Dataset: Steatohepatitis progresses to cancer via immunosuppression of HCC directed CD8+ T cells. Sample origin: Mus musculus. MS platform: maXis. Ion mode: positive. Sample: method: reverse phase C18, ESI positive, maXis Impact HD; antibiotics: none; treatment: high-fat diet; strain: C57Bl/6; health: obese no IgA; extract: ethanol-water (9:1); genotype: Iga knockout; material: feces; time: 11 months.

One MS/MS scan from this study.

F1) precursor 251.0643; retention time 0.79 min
peakList = [(111.0968, 16), (126.0558, 30, "C6H8NO2+"), (136.0636, 100), (137.0462, 61), (185.1449, 16), (186.0772, 72, "C8H12NO4+"), (204.0852, 27), (232.9728, 16), (241.0729, 16), (251.0658, 53, "C9H12N2NaO5+ (precursor)")]
-> C9H12N2NaO5+; most likely C9H12N2O5 as [M+Na]+. No structure assigned. This ion alone may not settle the call.
